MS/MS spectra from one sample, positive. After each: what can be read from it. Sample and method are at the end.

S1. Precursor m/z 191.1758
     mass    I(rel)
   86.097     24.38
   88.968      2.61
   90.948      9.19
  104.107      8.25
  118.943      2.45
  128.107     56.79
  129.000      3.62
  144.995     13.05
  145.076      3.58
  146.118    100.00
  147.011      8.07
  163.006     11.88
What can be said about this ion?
Ion C9H23N2O2+, likely [M+NH4]+ of C9H19NO2; structure open. Eluted at 2.5 min.
Fragment ions: m/z 146.118 C7H16NO2+ loss of C2H7N; m/z 128.107 C7H14NO+ loss of C2H9NO; m/z 104.107 C5H14NO+ loss of C4H9NO; m/z 86.097 C5H12N+ loss of C4H11NO2
Structure candidates for C9H19NO2 [M+NH4]+, most likely first: N-(5-hydroxypentyl)butanamide, CCCC(=O)NCCCCCO: 30%; not listed: 70%

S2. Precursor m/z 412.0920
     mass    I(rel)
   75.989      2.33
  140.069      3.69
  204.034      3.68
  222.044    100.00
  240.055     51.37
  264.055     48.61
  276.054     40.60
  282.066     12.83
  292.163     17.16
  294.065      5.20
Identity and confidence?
No annotation. Eluted at 2.3 min.

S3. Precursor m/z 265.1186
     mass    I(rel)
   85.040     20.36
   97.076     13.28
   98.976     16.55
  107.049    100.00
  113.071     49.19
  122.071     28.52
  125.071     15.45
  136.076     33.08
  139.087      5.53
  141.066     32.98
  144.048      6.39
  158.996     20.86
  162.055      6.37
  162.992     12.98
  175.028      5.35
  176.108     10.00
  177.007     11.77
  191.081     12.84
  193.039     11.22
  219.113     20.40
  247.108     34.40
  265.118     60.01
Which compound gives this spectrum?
Tentatively CC(O)C1NC(=O)C(Cc2ccc(O)cc2)NC1=O or a related isomer (C13H16N2O4, [M+H]+). Eluted at 2.4 min.
Fragment ions: m/z 265.118 precursor; m/z 247.108 C13H15N2O3+ loss of H2O; m/z 219.113 C12H15N2O2+ loss of CH2O2; m/z 191.081 C10H11N2O2+ loss of C3H6O2; m/z 176.108 C11H14NO+ loss of C2H3NO3; m/z 162.055 C9H8NO2+ loss of C4H9NO2; m/z 141.066 C6H9N2O2+ loss of C7H8O2; m/z 139.087 C7H11N2O+ loss of C6H6O3; m/z 136.076 C8H10NO+ loss of C5H7NO3; m/z 125.071 C6H9N2O+ loss of C7H8O3; m/z 113.071 C5H9N2O+ loss of C8H8O3; m/z 107.049 C7H7O+ loss of C6H10N2O3; m/z 97.076 C5H9N2+ loss of C8H8O4; m/z 85.040 C3H5N2O+ loss of C10H12O3
Structure candidates for C13H16N2O4 [M+H]+, most likely first: CC(O)C1NC(=O)C(Cc2ccc(O)cc2)NC1=O: 55%; O=C1NC(Cc2ccc(O)cc2)C(=O)NC1CCO (in silico): 4%; not listed: 41%

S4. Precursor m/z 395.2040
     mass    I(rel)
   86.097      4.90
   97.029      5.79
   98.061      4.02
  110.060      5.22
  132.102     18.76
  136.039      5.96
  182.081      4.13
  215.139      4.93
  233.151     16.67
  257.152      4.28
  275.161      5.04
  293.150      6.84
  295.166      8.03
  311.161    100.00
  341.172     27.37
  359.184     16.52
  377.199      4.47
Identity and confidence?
Ion C16H31N2O9+, likely [M+H]+ of C16H30N2O9; structure open. Eluted at 2.4 min.
Fragment ions: m/z 359.184 C16H27N2O7+ loss of 2 H2O; m/z 341.172 C16H25N2O6+ loss of 3 H2O; m/z 311.161 C15H23N2O5+ loss of CH8O4; m/z 295.166 C15H23N2O4+ loss of CH8O5; m/z 293.150 C15H21N2O4+ loss of CH10O5; m/z 275.161 C12H23N2O5+ loss of C4H8O4; m/z 233.151 C10H21N2O4+ loss of C6H10O5; m/z 215.139 C10H19N2O3+ loss of C6H12O6; m/z 182.081 C9H12NO3+; m/z 136.039 C7H6NO2+; m/z 132.102 C6H14NO2+; m/z 110.060 C6H8NO+; m/z 98.061 C5H8NO+; m/z 97.029 C5H5O2+; m/z 86.097 C5H12N+

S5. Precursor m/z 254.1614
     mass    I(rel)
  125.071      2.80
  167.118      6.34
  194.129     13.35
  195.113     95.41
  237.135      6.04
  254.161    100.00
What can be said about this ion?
Tentatively Verpacamide A, NC(N)=NCCCC1NC(=O)C2CCCN2C1=O or a related isomer (C11H19N5O2, [M+H]+). Eluted at 2.2 min.
Fragment ions: m/z 254.161 precursor; m/z 237.135 C11H17N4O2+ loss of NH3; m/z 195.113 C10H15N2O2+ loss of CH5N3; m/z 194.129 C10H16N3O+ loss of CH4N2O; m/z 167.118 C9H15N2O+ loss of C2H5N3O
Structure candidates for C11H19N5O2 [M+H]+, most likely first: Verpacamide A, NC(N)=NCCCC1NC(=O)C2CCCN2C1=O: 60%; not listed: 40%

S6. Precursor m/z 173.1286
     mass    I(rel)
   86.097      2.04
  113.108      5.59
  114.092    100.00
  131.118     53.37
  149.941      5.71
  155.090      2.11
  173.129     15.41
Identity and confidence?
Likely N-(4-acetamidobutyl)acetamide, CC(=O)NCCCCNC(C)=O (C8H16N2O2, [M+H]+). Eluted at 2.4 min.
Fragment ions: m/z 173.129 precursor; m/z 131.118 C6H15N2O+ loss of C2H2O; m/z 114.092 C6H12NO+ (*CCCCNC(C)=O); m/z 113.108 C6H13N2+ loss of C2H4O2
Structure candidates for C8H16N2O2 [M+H]+, most likely first: N-(4-acetamidobutyl)acetamide, CC(=O)NCCCCNC(C)=O: 77%; not listed: 23%

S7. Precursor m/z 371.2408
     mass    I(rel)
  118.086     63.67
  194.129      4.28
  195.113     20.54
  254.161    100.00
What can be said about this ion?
Low-mass fragments fit 118.086 C5H12NO2+. Eluted at 2.4 min.

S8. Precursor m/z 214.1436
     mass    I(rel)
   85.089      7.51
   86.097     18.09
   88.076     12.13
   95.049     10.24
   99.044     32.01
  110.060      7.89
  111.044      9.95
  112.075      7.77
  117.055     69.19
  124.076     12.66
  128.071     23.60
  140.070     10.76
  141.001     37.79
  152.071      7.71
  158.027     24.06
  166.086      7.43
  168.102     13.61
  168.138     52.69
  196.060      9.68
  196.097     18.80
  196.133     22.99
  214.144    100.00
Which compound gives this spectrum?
Ion C11H20NO3+, likely [M+H]+ of C11H19NO3; structure open. Eluted at 2.4 min.
Fragment ions: m/z 214.144 precursor; m/z 196.133 C11H18NO2+ loss of H2O; m/z 168.138 C10H18NO+ loss of CH2O2; m/z 168.102 C9H14NO2+ loss of C2H6O; m/z 166.086 C9H12NO2+ loss of C2H8O; m/z 152.071 C8H10NO2+ loss of C3H10O; m/z 140.070 C7H10NO2+ loss of C4H10O; m/z 128.071 C6H10NO2+ loss of C5H10O; m/z 124.076 C7H10NO+ loss of C4H10O2; m/z 117.055 C5H9O3+ loss of C6H11N; m/z 112.075 C6H10NO+ loss of C5H10O2; m/z 111.044 C6H7O2+ loss of C5H13NO; m/z 110.060 C6H8NO+ loss of C5H12O2; m/z 99.044 C5H7O2+ loss of C6H13NO; m/z 95.049 C6H7O+ loss of C5H13NO2; m/z 88.076 C4H10NO+ loss of C7H10O2; m/z 86.097 C5H12N+ loss of C6H8O3

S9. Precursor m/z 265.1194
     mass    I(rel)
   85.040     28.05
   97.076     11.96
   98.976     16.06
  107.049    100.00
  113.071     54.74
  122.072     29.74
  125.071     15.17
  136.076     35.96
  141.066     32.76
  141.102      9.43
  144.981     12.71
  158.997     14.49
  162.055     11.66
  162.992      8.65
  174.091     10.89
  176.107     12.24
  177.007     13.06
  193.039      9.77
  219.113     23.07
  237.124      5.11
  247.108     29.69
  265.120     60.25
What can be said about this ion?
Tentatively CC(O)C1NC(=O)C(Cc2ccc(O)cc2)NC1=O or a related isomer (C13H16N2O4, [M+H]+). Eluted at 2.3 min.
Fragment ions: m/z 265.120 precursor; m/z 247.108 C13H15N2O3+ loss of H2O; m/z 237.124 C12H17N2O3+ loss of CO; m/z 219.113 C12H15N2O2+ loss of CH2O2; m/z 176.107 C11H14NO+ loss of C2H3NO3; m/z 174.091 C11H12NO+ loss of C2H5NO3; m/z 162.055 C9H8NO2+ loss of C4H9NO2; m/z 141.102 C7H13N2O+ loss of C6H4O3; m/z 141.066 C6H9N2O2+ loss of C7H8O2; m/z 136.076 C8H10NO+ loss of C5H7NO3; m/z 125.071 C6H9N2O+ loss of C7H8O3; m/z 113.071 C5H9N2O+ loss of C8H8O3; m/z 107.049 C7H7O+ loss of C6H10N2O3; m/z 97.076 C5H9N2+ loss of C8H8O4; m/z 85.040 C3H5N2O+ loss of C10H12O3
Structure candidates for C13H16N2O4 [M+H]+, most likely first: CC(O)C1NC(=O)C(Cc2ccc(O)cc2)NC1=O: 41%; not listed: 59%

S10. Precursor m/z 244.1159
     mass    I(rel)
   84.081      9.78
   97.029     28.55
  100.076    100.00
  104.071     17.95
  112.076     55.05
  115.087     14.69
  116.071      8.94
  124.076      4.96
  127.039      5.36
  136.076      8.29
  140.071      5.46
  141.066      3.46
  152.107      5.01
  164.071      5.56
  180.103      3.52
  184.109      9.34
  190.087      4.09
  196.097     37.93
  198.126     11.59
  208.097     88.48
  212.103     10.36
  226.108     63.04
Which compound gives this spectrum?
Low-mass fragments fit 116.071 C5H10NO2+, 115.087 C5H11N2O+, 104.071 C4H10NO2+, 84.081 C5H10N+. Eluted at 2.5 min.

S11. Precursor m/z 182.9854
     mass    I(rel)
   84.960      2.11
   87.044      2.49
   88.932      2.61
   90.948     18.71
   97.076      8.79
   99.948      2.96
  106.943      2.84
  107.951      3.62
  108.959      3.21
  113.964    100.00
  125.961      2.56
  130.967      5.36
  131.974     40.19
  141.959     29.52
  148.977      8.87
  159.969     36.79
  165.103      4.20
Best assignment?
Likely inorganic or metal-containing ion. Eluted at 2.3 min.

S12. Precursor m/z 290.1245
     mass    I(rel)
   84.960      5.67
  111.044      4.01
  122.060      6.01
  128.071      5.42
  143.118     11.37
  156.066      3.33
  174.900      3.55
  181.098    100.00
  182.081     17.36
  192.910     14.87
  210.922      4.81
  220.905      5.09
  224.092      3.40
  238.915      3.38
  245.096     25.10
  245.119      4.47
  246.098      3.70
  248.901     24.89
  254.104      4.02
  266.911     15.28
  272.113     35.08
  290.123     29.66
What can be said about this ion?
Composition C12H20NO7+; not identified further. This scan alone may not settle the call. Some main peaks are unassigned, so the spectrum may be mixed. Eluted at 2.5 min.

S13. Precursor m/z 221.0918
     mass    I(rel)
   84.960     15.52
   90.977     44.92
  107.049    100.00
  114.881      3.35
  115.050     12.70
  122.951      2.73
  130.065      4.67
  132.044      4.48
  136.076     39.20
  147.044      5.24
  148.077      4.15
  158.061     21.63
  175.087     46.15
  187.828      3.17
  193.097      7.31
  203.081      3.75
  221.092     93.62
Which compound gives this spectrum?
Tentative composition C11H13N2O3+. This spectrum alone may not be enough to confirm it. Eluted at 2.3 min.
Fragment ions: m/z 221.092 precursor; m/z 193.097 C10H13N2O2+ loss of CO; m/z 175.087 C10H11N2O+ loss of CH2O2; m/z 158.061 C10H8NO+ loss of CH5NO2; m/z 148.077 C9H10NO+ loss of C2H3NO2; m/z 147.044 C9H7O2+ loss of C2H6N2O; m/z 136.076 C8H10NO+ loss of C3H3NO2; m/z 132.044 C8H6NO+ loss of C3H7NO2; m/z 130.065 C9H8N+ loss of C2H5NO3; m/z 115.050 C4H7N2O2+ loss of C7H6O; m/z 107.049 C7H7O+ loss of C4H6N2O2
Structure candidates for C11H12N2O3 [M+H]+, most likely first: O=C1CNC(=O)C(Cc2ccc(O)cc2)N1: 44%; not listed: 56%

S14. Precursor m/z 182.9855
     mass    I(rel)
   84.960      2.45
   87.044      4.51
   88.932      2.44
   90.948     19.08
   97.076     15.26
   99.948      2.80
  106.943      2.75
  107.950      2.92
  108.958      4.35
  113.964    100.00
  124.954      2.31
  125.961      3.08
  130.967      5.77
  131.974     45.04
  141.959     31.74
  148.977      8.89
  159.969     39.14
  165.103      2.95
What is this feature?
Likely inorganic or metal-containing ion. Eluted at 2.5 min.

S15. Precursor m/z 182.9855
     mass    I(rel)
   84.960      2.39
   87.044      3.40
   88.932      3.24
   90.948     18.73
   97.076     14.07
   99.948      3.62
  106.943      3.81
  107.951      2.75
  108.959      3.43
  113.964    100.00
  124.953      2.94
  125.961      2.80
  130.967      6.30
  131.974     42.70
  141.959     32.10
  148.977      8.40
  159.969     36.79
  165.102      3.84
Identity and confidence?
Likely inorganic or metal-containing ion. Eluted at 2.4 min.

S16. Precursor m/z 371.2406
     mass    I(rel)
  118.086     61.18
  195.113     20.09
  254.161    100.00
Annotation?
Low-mass fragments fit 118.086 C5H12NO2+. Eluted at 2.3 min.

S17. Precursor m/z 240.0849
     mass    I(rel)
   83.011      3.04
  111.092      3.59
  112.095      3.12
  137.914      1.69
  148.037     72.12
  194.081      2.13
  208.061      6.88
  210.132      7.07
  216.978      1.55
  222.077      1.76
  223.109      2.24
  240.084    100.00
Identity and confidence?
Candidate ion formulas, none certain: C9H15NNaO5+ (score 0.16, explains 42%). Eluted at 2.3 min.

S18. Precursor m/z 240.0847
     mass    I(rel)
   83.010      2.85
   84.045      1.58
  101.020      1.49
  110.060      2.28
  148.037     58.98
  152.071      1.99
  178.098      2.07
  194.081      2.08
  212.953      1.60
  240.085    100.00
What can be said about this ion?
Candidate ion formulas, none certain: C9H15NNaO5+ (score 0.19, explains 72%). Eluted at 2.4 min.

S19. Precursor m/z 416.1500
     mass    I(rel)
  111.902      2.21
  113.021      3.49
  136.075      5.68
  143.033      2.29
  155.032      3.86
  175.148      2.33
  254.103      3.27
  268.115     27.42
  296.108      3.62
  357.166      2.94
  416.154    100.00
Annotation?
Not annotated. Eluted at 2.2 min.

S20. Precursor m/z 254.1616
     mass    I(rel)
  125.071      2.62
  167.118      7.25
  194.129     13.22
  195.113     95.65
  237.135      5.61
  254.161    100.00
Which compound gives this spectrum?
Tentatively Verpacamide A, NC(N)=NCCCC1NC(=O)C2CCCN2C1=O or a related isomer (C11H19N5O2, [M+H]+). Likely class: Carboxylic acids and derivatives. Eluted at 2.6 min.
Fragment ions: m/z 254.161 precursor; m/z 237.135 C11H17N4O2+ loss of NH3; m/z 195.113 C10H15N2O2+ loss of CH5N3; m/z 194.129 C10H16N3O+ loss of CH4N2O; m/z 167.118 C9H15N2O+ loss of C2H5N3O
Structure candidates for C11H19N5O2 [M+H]+, most likely first: Verpacamide A, NC(N)=NCCCC1NC(=O)C2CCCN2C1=O: 60%; not listed: 40%

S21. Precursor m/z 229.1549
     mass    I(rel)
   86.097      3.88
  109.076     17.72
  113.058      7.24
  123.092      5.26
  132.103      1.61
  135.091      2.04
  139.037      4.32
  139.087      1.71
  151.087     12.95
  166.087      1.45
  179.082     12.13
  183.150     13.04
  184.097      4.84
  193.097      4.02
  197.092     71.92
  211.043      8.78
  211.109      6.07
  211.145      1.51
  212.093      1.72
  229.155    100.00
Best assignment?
Tentative composition C11H21N2O3+. Eluted at 2.3 min.

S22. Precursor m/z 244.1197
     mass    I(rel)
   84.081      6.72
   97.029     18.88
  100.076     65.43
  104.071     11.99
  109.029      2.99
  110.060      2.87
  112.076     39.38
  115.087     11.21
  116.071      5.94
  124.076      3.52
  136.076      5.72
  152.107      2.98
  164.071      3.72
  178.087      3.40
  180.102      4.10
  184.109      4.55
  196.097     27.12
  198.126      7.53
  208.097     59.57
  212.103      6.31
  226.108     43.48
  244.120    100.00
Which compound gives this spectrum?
Low-mass fragments fit 136.076 C8H10NO+, 116.071 C5H10NO2+, 115.087 C5H11N2O+, 104.071 C4H10NO2+, 97.029 C5H5O2+, 84.081 C5H10N+. Eluted at 2.5 min.

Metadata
Sample origin: Fusarium culmorum and Serratia plymuthica
MS platform: Q-Exactive
Preparation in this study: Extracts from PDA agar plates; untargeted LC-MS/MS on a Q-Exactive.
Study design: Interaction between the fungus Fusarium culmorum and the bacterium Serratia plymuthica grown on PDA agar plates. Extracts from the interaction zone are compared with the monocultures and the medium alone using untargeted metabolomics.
Medium: PDA agar
Treatment: co-culture interaction zone
Study: Fusarium - Serratia Interaction
Accession: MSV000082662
